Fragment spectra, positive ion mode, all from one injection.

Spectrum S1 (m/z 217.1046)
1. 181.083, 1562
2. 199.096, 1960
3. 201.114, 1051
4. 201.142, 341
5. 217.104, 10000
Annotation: Tentative composition C6H13N6O3+. RT = 374 s

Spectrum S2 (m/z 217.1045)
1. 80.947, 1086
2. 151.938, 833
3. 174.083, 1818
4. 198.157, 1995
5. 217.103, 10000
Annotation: Tentative composition C6H13N6O3+. This scan alone may not settle the call. RT = 375 s

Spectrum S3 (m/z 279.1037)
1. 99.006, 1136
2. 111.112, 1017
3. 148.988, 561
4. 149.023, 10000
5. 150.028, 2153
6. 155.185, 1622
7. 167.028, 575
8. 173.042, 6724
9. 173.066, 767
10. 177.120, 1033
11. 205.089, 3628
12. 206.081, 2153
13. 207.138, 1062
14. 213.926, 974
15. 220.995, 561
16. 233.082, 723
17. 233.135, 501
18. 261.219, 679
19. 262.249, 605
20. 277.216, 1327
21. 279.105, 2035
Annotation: Ranked ion formulas (unconfirmed): C15H19O3S+ 0.12. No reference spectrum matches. RT = 381 s

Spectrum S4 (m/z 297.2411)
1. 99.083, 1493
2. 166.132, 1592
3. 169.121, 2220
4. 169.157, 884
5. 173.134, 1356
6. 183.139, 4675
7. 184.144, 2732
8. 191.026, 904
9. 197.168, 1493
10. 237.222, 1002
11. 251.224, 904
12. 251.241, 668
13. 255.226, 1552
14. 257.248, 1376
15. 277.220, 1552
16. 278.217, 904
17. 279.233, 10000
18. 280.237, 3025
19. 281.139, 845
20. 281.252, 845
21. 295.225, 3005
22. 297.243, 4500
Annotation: Likely formula C18H32O3 ([M+H]+, ion C18H33O3+). RT = 384 s

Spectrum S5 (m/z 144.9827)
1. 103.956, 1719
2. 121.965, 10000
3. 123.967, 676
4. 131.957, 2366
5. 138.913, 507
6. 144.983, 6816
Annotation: Tentative composition C5H2N2NaS+. This scan alone may not settle the call. Some main peaks are unassigned, so the spectrum may be mixed. RT = 393 s

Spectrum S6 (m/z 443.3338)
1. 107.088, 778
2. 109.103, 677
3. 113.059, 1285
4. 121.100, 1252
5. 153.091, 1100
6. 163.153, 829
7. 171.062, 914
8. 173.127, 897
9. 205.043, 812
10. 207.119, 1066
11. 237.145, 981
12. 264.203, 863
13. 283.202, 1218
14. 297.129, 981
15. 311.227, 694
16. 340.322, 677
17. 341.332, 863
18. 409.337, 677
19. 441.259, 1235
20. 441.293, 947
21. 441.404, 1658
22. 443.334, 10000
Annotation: Tentative composition C23H48NaO6+. This ion alone may not settle the call. RT = 403 s

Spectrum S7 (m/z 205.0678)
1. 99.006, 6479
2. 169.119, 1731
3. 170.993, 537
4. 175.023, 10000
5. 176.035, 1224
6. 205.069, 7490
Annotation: Tentative composition C6H14NaO6+. This scan alone may not settle the call. RT = 403 s

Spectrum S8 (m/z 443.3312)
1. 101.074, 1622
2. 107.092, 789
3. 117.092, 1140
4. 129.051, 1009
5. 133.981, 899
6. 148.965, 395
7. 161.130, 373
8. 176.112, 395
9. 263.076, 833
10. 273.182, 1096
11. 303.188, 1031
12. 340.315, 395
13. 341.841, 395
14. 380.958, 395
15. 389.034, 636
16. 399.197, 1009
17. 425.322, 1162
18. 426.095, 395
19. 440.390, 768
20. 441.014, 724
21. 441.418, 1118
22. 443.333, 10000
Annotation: Tentative composition C23H48NaO6+. This ion alone may not settle the call. RT = 404 s

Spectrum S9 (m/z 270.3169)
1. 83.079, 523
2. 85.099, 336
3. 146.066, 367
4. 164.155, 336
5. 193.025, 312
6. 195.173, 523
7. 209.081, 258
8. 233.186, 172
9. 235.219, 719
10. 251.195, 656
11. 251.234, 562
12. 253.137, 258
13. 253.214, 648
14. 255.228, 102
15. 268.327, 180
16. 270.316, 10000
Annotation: Tentative composition C18H40N+. This scan alone may not settle the call. RT = 408 s

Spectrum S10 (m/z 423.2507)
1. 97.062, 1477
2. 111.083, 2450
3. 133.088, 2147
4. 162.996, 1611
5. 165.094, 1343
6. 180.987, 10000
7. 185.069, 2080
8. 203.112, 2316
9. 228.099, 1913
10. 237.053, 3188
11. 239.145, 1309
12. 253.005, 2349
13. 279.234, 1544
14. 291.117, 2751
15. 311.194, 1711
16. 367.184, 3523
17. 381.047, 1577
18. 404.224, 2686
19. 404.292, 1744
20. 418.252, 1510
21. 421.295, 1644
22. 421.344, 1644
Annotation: Tentative composition C20H40O7P+. This scan alone may not settle the call. Some main peaks are unassigned, so the spectrum may be mixed. RT = 410 s

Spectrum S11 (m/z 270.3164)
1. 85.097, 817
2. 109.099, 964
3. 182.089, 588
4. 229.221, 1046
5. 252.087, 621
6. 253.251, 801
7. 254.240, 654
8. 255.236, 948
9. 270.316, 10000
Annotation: Tentative composition C18H40N+. This scan alone may not settle the call. RT = 411 s

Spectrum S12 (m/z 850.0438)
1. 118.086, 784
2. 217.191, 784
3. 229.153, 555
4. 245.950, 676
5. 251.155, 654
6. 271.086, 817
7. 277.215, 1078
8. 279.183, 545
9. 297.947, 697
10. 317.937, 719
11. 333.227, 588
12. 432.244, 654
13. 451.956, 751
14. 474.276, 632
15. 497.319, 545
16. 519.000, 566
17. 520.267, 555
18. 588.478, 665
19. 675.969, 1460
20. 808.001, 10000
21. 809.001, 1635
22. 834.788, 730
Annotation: Neutral losses: C3H6 to 808.001. Fragments with one fitting formula: 118.086 C5H12NO2+. Formula: undetermined. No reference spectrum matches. RT = 412 s

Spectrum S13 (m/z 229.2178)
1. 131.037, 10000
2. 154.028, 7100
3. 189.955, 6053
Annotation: Tentative composition C14H29O2+. This scan alone may not settle the call. RT = 417 s

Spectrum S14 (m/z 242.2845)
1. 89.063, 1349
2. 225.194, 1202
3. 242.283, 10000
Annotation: Tentative composition C16H36N+. This scan alone may not settle the call. RT = 420 s

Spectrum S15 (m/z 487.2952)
1. 161.133, 709 = C12H17+
2. 173.074, 829
3. 185.132, 995 = C14H17+
4. 189.164, 754 = C14H21+
5. 243.089, 769
6. 249.178, 905
7. 261.153, 995
8. 263.044, 6621 = C13H12O4P+
9. 264.052, 1464
10. 267.211, 845 = C20H27+
11. 309.253, 739
12. 313.280, 694
13. 319.114, 9263
14. 321.122, 860 = C17H22O4P+
15. 375.171, 10000 = C21H28O4P+
16. 376.174, 3787
17. 408.204, 709
18. 431.234, 7559 = C25H36O4P+ loss of C4H8
19. 437.346, 800
20. 468.344, 679
21. 485.327, 1237
22. 487.296, 8369 = precursor
Annotation: Tentatively CC(C)(C)c1cc2c(c(C(C)(C)C)c1)OP(=O)(O)Oc1c(cc(C(C)(C)C)cc1C(C)(C)C)C2 (C29H43O4P, [M+H]+). Class: Organic phosphoric acids and derivatives. Estimated probability 0.53. RT = 421 s.
Structure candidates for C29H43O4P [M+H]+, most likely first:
  CC(C)(C)c1cc2c(c(C(C)(C)C)c1)OP(=O)(O)Oc1c(cc(C(C)(C)C)cc1C(C)(C)C)C2, p=53%
  COP1(=O)Oc2c(cc(C(C)(C)C)cc2C(C)(C)C)-c2cc(C(C)(C)C)cc(C(C)(C)C)c2O1, p=3%
  CC(C)(C)c1cc(C(C)(C)C)c2cc1Cc1cc(c(C(C)(C)C)cc1C(C)(C)C)OP(=O)(O)O2, p=3%
  none of these, p=41%

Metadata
Acquired on: maXis
Run type: blank
Dataset: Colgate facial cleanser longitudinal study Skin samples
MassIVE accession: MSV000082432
